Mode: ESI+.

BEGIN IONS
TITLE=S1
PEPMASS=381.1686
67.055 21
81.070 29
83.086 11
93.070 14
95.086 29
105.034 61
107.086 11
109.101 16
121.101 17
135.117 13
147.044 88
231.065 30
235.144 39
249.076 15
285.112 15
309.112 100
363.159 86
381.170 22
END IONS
Neutral losses: H2O to 363.159. By mass alone: 109.101 C8H13+, 107.086 C8H11+, 95.086 C7H11+, 93.070 C7H9+, 83.086 C6H11+, 81.070 C6H9+, 67.055 C5H7+. Tentative formulas, best first: C15H29N2O7S+ 0.10. RT = 256 s

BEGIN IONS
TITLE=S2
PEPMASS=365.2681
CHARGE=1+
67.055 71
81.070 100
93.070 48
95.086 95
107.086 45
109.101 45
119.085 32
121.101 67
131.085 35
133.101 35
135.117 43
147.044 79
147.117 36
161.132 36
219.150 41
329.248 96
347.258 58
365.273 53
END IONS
Neutral losses: H2O to 347.258, 2 H2O to 329.248. By mass alone: 161.132 C12H17+, 147.117 C11H15+, 131.085 C10H11+, 119.085 C9H11+, 109.101 C8H13+, 107.086 C8H11+, 95.086 C7H11+, 93.070 C7H9+, 81.070 C6H9+, 67.055 C5H7+. RT = 259 s

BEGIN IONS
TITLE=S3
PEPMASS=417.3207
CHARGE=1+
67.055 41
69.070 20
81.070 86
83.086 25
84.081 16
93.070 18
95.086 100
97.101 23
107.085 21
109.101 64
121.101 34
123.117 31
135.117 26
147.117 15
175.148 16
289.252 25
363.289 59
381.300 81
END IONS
Neutral losses: 2 H2O to 381.300, 3 H2O to 363.289. By mass alone: 147.117 C11H15+, 109.101 C8H13+, 107.085 C8H11+, 97.101 C7H13+, 95.086 C7H11+, 93.070 C7H9+, 84.081 C5H10N+, 83.086 C6H11+, 81.070 C6H9+, 69.070 C5H9+, 67.055 C5H7+. Possible markers: 84.081 (lysine or pipecolate immonium). RT = 262 s

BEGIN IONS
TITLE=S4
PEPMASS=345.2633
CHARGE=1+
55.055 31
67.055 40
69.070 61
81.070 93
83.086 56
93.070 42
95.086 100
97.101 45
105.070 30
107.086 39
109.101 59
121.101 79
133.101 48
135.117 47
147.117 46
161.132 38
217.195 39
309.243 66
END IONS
A weak lead: MG 16:1;O, C19H36O5, [M+H]+. Estimated probability 0.65. RT = 263 s.
Peaks: 55.055 C4H7+; 67.055 C5H7+; 69.070 C5H9+; 81.070 C6H9+; 83.086 C6H11+; 93.070 C7H9+; 95.086 C7H11+; 97.101 C7H13+; 105.070 C8H9+; 107.086 C8H11+; 109.101 C8H13+; 147.117 C11H15+ (C8H22O5 lost); 161.132 C12H17+ (C7H20O5 lost); 217.195 C16H25+ (C3H12O5 lost); 309.243 C19H33O3+ (2 H2O lost)

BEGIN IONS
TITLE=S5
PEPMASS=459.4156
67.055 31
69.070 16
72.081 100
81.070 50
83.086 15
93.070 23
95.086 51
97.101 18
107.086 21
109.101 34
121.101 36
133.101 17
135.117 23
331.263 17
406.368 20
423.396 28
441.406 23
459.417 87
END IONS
Ion formula probably C26H55N2O4+. Estimated probability 0.52. RT = 264 s.
Peaks: 67.055 C5H7+; 69.070 C5H9+; 72.081 C4H10N+; 81.070 C6H9+; 83.086 C6H11+; 93.070 C7H9+; 95.086 C7H11+; 97.101 C7H13+; 107.086 C8H11+; 109.101 C8H13+; 406.368 C26H48NO2+ (2 H2O + NH3 lost); 423.396 C26H51N2O2+ (2 H2O lost); 441.406 C26H53N2O3+ (H2O lost); 459.417 C26H55N2O4+ (precursor)

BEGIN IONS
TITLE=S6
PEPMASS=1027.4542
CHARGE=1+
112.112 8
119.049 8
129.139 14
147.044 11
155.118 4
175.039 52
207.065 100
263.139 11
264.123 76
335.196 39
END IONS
By mass alone: 129.139 C7H17N2+, 112.112 C7H14N+. RT = 264 s

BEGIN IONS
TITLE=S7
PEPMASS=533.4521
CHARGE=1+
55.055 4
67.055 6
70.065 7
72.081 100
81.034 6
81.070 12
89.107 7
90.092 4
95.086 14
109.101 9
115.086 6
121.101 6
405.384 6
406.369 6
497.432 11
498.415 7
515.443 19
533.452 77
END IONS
Likely formula C29H60N2O6 ([M+H]+, ion C29H61N2O6+). Estimated probability 0.89. RT = 265 s.
Peaks: 55.055 C4H7+; 67.055 C5H7+; 70.065 C4H8N+; 72.081 C4H10N+; 81.034 C5H5O+; 81.070 C6H9+; 89.107 C4H13N2+; 90.092 C4H12NO+; 95.086 C7H11+; 109.101 C8H13+; 115.086 C5H11N2O+; 405.384 C26H49N2O+ (C3H12O5 lost); 406.369 C26H48NO2+ (C3H13NO4 lost); 497.432 C29H57N2O4+ (2 H2O lost); 498.415 C29H56NO5+ (H2O + NH3 lost); 515.443 C29H59N2O5+ (H2O lost); 533.452 C29H61N2O6+ (precursor)

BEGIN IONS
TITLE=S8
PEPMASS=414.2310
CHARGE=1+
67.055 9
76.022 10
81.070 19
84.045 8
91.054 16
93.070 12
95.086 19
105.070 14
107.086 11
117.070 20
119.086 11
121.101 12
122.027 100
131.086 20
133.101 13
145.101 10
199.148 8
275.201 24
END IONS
Ion formula probably C21H36NO5S+. Estimated probability 0.84. RT = 267 s.
Peaks: 67.055 C5H7+; 76.022 C2H6NS+; 81.070 C6H9+; 84.045 C4H6NO+; 91.054 C7H7+; 93.070 C7H9+; 95.086 C7H11+; 105.070 C8H9+; 107.086 C8H11+; 117.070 C9H9+; 119.086 C9H11+; 122.027 C3H8NO2S+; 131.086 C10H11+; 145.101 C11H13+; 199.148 C15H19+; 275.201 C18H27O2+ (C3H9NO3S lost)

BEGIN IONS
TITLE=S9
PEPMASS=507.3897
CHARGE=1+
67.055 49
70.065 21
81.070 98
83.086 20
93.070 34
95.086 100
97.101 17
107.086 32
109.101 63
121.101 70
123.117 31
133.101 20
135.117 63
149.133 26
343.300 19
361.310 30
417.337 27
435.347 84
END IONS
By mass alone: 149.133 C11H17+, 109.101 C8H13+, 107.086 C8H11+, 97.101 C7H13+, 95.086 C7H11+, 93.070 C7H9+, 83.086 C6H11+, 81.070 C6H9+, 70.065 C4H8N+, 67.055 C5H7+. Possible markers: 70.065 (proline immonium). RT = 268 s

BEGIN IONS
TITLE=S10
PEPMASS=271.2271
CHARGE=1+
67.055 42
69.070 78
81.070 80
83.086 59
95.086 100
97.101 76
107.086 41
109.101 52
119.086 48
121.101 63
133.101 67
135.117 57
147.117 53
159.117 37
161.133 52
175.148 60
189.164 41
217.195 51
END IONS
Ion formula C16H31O3+; adduct and structure open. Estimated probability 1.00. RT = 269 s.
Peaks: 67.055 C5H7+; 69.070 C5H9+; 81.070 C6H9+ (C10H22O3 lost); 83.086 C6H11+ (C10H20O3 lost); 95.086 C7H11+ (C9H20O3 lost); 97.101 C7H13+ (C9H18O3 lost); 107.086 C8H11+ (C8H20O3 lost); 109.101 C8H13+ (C8H18O3 lost); 119.086 C9H11+ (C7H20O3 lost); 147.117 C11H15+ (C5H16O3 lost); 175.148 C13H19+ (C3H12O3 lost); 189.164 C14H21+ (C2H10O3 lost); 217.195 C16H25+ (3 H2O lost)

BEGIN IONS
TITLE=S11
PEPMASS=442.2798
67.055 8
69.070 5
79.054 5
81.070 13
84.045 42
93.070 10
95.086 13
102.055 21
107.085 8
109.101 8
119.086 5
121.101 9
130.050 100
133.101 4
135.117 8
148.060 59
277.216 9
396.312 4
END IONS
Likely formula C23H39NO7 ([M+H]+, ion C23H40NO7+). Estimated probability 0.75. RT = 270 s.
Peaks: 67.055 C5H7+; 69.070 C5H9+; 79.054 C6H7+; 81.070 C6H9+; 84.045 C4H6NO+; 93.070 C7H9+; 95.086 C7H11+; 102.055 C4H8NO2+; 107.085 C8H11+; 109.101 C8H13+; 119.086 C9H11+; 130.050 C5H8NO3+; 148.060 C5H10NO4+; 277.216 C18H29O2+ (C5H11NO5 lost)

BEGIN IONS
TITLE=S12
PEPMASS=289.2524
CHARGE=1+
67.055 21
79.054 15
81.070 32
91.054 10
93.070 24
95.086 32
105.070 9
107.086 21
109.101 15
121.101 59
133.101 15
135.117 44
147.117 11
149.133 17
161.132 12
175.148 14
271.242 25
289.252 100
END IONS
Likely formula C20H34O2 ([M+H-H2O]+, ion C20H33O+). Estimated probability 0.84. RT = 270 s.
Peaks: 67.055 C5H7+; 79.054 C6H7+; 81.070 C6H9+; 91.054 C7H7+ (C13H26O lost); 93.070 C7H9+ (C13H24O lost); 95.086 C7H11+ (C13H22O lost); 105.070 C8H9+ (C12H24O lost); 107.086 C8H11+ (C12H22O lost); 109.101 C8H13+ (C12H20O lost); 147.117 C11H15+ (C9H18O lost); 149.133 C11H17+ (C9H16O lost); 161.132 C12H17+ (C8H16O lost); 175.148 C13H19+ (C7H14O lost); 271.242 C20H31+ (H2O lost); 289.252 C20H33O+ (precursor)

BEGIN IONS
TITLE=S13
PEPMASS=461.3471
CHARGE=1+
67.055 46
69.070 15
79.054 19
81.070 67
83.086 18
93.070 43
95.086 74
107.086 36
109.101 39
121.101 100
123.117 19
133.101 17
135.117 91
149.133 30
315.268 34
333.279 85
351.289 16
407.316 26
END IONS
Likely formula C25H48O7 ([M+H]+, ion C25H49O7+). Estimated probability 0.87. RT = 271 s.
Peaks: 67.055 C5H7+; 69.070 C5H9+; 79.054 C6H7+; 81.070 C6H9+; 83.086 C6H11+; 93.070 C7H9+; 95.086 C7H11+; 107.086 C8H11+; 109.101 C8H13+; 149.133 C11H17+; 315.268 C22H35O+ (C3H14O6 lost); 333.279 C22H37O2+ (C3H12O5 lost); 351.289 C22H39O3+ (C3H10O4 lost); 407.316 C25H43O4+ (3 H2O lost)

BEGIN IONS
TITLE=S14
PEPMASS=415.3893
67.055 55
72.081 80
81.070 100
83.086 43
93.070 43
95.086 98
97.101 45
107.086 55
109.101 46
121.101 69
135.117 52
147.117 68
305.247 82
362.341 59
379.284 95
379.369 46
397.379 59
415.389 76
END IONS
Neutral losses: H2O to 397.379, 2 H2O to 379.369. By mass alone: 147.117 C11H15+, 109.101 C8H13+, 107.086 C8H11+, 97.101 C7H13+, 95.086 C7H11+, 93.070 C7H9+, 83.086 C6H11+, 81.070 C6H9+, 72.081 C4H10N+, 67.055 C5H7+. RT = 272 s

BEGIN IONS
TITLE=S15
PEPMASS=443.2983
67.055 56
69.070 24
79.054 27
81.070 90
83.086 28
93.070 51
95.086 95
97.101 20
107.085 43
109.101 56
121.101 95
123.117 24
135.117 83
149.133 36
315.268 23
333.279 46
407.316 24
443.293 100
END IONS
By mass alone: 149.133 C11H17+, 109.101 C8H13+, 107.085 C8H11+, 97.101 C7H13+, 95.086 C7H11+, 93.070 C7H9+, 83.086 C6H11+, 81.070 C6H9+, 79.054 C6H7+, 69.070 C5H9+, 67.055 C5H7+. Tentative formulas, best first: C28H43O2S+ 0.21; C22H44NaO7+ 0.15. RT = 273 s

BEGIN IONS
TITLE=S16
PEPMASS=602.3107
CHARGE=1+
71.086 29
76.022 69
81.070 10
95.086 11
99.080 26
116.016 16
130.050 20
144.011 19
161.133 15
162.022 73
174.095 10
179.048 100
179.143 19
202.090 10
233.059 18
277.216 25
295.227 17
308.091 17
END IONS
Likely formula C28H47N3O9S ([M+H]+, ion C28H48N3O9S+). Estimated probability 0.79. RT = 274 s.
Peaks: 71.086 C5H11+; 76.022 C2H6NS+; 81.070 C6H9+; 95.086 C7H11+; 99.080 C6H11O+; 116.016 C4H6NOS+; 130.050 C5H8NO3+; 144.011 C5H6NO2S+; 161.133 C12H17+; 162.022 C5H8NO3S+; 174.095 C8H16NOS+; 179.143 C12H19O+; 202.090 C9H16NO2S+; 277.216 C18H29O2+; 295.227 C18H31O3+

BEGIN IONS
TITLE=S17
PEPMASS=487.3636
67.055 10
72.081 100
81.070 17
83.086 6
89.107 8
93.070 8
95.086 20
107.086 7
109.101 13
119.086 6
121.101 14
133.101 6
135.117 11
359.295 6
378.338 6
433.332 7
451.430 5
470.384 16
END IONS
By mass alone: 119.086 C9H11+, 109.101 C8H13+, 107.086 C8H11+, 95.086 C7H11+, 93.070 C7H9+, 89.107 C4H13N2+, 83.086 C6H11+, 81.070 C6H9+, 72.081 C4H10N+, 67.055 C5H7+. Tentative formulas, best first: C28H47N4O3+ 0.08. RT = 275 s

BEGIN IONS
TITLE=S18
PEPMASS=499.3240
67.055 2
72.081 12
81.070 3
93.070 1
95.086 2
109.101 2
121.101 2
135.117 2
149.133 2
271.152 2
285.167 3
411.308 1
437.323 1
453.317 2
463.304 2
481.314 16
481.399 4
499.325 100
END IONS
Ion formula probably C25H48NaO8+. Another ion of the same compound would help confirm this. Estimated probability 0.63. RT = 275 s.
Peaks: 67.055 C5H7+; 81.070 C6H9+; 93.070 C7H9+; 95.086 C7H11+; 109.101 C8H13+; 149.133 C11H17+; 271.152 C12H24NaO5+; 285.167 C13H26NaO5+; 411.308 C22H44NaO5+ (C3H4O3 lost); 437.323 C24H46NaO5+ (CH2O3 lost); 453.317 C24H46NaO6+ (CH2O2 lost); 481.314 C25H46NaO7+ (H2O lost); 499.325 C25H48NaO8+ (precursor)

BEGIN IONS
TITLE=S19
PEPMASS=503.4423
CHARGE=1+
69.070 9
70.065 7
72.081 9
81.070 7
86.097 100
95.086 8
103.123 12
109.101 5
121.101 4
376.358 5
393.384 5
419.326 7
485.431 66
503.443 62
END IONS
Neutral losses: H2O to 485.431. Tentative formulas, best first: C28H59N2O5+ 0.71. Top candidate: [M+H]+ of C28H58N2O5. Under C28H59N2O5+: assigned ions: 485.431 C28H57N2O4+, 393.384 C25H49N2O+, 376.358 C25H46NO+, 109.101 C8H13+, 103.123 C5H15N2+, 95.086 C7H11+, 86.097 C5H12N+, 81.070 C6H9+, 72.081 C4H10N+, 70.065 C4H8N+, 69.070 C5H9+. RT = 276 s

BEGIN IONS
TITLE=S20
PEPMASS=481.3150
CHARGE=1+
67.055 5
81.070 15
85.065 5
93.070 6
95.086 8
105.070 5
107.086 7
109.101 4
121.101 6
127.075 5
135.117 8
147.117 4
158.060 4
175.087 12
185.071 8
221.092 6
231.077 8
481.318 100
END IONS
By mass alone: 147.117 C11H15+, 127.075 C7H11O2+, 109.101 C8H13+, 107.086 C8H11+, 105.070 C8H9+, 95.086 C7H11+, 93.070 C7H9+, 85.065 C5H9O+, 81.070 C6H9+, 67.055 C5H7+. RT = 276 s

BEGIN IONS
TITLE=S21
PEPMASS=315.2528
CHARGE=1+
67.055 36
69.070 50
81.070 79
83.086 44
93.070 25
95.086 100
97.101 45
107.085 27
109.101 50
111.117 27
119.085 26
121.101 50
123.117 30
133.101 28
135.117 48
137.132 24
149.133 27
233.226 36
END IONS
Ion formula probably C18H35O4+. This scan alone may not settle the call. Estimated probability 0.90. RT = 278 s.
Peaks: 67.055 C5H7+; 69.070 C5H9+; 81.070 C6H9+; 83.086 C6H11+; 93.070 C7H9+; 95.086 C7H11+; 97.101 C7H13+; 107.085 C8H11+; 109.101 C8H13+; 111.117 C8H15+; 119.085 C9H11+ (C9H24O4 lost); 137.132 C10H17+ (C8H18O4 lost); 149.133 C11H17+ (C7H18O4 lost); 233.226 C17H29+ (CH6O4 lost)

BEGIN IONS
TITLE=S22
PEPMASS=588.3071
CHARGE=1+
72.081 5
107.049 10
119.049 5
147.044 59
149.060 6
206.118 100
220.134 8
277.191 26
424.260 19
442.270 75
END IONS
By mass alone: 107.049 C7H7O+, 72.081 C4H10N+. Tentative formulas, best first: C34H42N3O6+ 0.36. RT = 279 s

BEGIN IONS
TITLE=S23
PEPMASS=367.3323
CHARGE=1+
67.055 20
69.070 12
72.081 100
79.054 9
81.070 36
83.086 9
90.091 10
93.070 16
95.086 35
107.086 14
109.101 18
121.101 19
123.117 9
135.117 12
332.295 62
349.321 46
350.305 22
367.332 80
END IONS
A weak lead: FA 18:2;O amide of putrescine, C22H42N2O2, [M+H]+. Estimated probability 0.77. RT = 280 s.
Peaks: 67.055 C5H7+; 69.070 C5H9+; 72.081 C4H10N+; 79.054 C6H7+; 81.070 C6H9+; 83.086 C6H11+; 90.091 C4H12NO+; 93.070 C7H9+; 95.086 C7H11+; 107.086 C8H11+; 109.101 C8H13+; 332.295 C22H38NO+ (H2O + NH3 lost); 349.321 C22H41N2O+ (H2O lost); 350.305 C22H40NO2+ (NH3 lost); 367.332 C22H43N2O2+ (precursor)

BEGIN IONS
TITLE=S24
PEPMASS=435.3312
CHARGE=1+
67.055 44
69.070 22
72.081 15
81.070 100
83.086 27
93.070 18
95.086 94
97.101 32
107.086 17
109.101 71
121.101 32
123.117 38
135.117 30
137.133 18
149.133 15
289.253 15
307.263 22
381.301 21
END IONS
Neutral losses: 3 H2O to 381.301. By mass alone: 149.133 C11H17+, 137.133 C10H17+, 109.101 C8H13+, 107.086 C8H11+, 97.101 C7H13+, 95.086 C7H11+, 93.070 C7H9+, 83.086 C6H11+, 81.070 C6H9+, 72.081 C4H10N+, 69.070 C5H9+, 67.055 C5H7+. RT = 285 s

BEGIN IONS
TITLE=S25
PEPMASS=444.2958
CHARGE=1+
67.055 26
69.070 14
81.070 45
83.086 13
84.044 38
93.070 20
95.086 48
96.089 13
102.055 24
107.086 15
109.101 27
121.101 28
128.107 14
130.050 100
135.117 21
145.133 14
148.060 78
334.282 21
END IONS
Likely formula C23H41NO7 ([M+H]+, ion C23H42NO7+). Estimated probability 0.76. RT = 285 s.
Possible structures for C23H41NO7 [M+H]+ (probability): 39% 2-(17-carboxyheptadecanoylamino)pentanedioic acid, O=C(O)CCCCCCCCCCCCCCCCC(=O)NC(CCC(=O)O)C(=O)O; 61% none of these
Peaks: 67.055 C5H7+; 69.070 C5H9+; 81.070 C6H9+; 83.086 C6H11+; 84.044 C4H6NO+; 93.070 C7H9+; 95.086 C7H11+; 102.055 C4H8NO2+; 107.086 C8H11+; 109.101 C8H13+; 128.107 C7H14NO+; 130.050 C5H8NO3+; 148.060 C5H10NO4+

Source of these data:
Source given for the study: environmental samples
Acquired on: Q Exactive
Sample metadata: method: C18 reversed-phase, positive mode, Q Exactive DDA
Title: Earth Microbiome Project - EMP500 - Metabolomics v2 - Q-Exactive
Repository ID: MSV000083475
